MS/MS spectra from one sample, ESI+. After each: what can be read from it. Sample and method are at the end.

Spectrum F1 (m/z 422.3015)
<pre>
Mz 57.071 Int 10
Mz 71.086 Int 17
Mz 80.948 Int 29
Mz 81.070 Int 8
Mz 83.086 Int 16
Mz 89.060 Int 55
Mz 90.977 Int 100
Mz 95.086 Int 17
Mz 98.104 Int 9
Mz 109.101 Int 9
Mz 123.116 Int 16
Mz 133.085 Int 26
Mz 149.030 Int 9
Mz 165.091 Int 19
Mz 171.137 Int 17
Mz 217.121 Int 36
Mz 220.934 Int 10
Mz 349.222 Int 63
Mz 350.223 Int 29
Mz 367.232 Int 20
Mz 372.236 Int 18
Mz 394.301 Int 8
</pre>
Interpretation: The ion is C23H45KNO3+. Another ion of the same compound would help confirm this. Observed at 4.4 min.

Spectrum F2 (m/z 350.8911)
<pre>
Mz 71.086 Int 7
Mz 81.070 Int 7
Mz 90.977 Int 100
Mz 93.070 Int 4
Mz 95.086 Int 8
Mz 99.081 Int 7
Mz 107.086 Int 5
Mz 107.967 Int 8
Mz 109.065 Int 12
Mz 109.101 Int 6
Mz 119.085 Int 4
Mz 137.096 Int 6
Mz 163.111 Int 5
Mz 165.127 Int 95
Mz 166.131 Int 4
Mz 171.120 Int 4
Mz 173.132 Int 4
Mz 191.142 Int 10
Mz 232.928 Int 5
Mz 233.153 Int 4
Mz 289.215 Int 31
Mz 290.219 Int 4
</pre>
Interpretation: Small ions: 109.101 C8H13+, 109.065 C7H9O+, 99.081 C6H11O+, 95.086 C7H11+, 81.070 C6H9+, 71.086 C5H11+. No formula scored well. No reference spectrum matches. Observed at 4.5 min.

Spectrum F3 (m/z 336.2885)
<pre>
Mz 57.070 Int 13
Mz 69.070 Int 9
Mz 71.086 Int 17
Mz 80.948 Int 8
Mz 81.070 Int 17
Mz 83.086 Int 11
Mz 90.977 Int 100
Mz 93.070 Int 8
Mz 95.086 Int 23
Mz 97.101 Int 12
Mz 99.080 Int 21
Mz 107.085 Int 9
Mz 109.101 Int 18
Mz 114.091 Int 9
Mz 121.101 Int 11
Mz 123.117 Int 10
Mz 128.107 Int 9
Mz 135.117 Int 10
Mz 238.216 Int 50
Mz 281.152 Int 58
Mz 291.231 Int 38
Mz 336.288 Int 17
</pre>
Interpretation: Ion formula probably C21H38NO2+. A better scan would help confirm this. Observed at 4.5 min.
Fragment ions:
- m/z 336.288 C21H38NO2+ precursor
- m/z 291.231 C19H31O2+
- m/z 238.216 C15H28NO+
- m/z 135.117 C10H15+
- m/z 128.107 C7H14NO+
- m/z 114.091 C6H12NO+
- m/z 109.101 C8H13+
- m/z 107.085 C8H11+
- m/z 99.080 C6H11O+
- m/z 97.101 C7H13+
- m/z 95.086 C7H11+
- m/z 93.070 C7H9+
- m/z 83.086 C6H11+
- m/z 81.070 C6H9+
- m/z 71.086 C5H11+
- m/z 69.070 C5H9+
- m/z 57.070 C4H9+

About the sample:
Organism or sample type: Mus musculus
Acquired on: Q Exactive Plus
Treatment: acetamiprid
Strain: Neuro-2a
Material: cells
Dataset: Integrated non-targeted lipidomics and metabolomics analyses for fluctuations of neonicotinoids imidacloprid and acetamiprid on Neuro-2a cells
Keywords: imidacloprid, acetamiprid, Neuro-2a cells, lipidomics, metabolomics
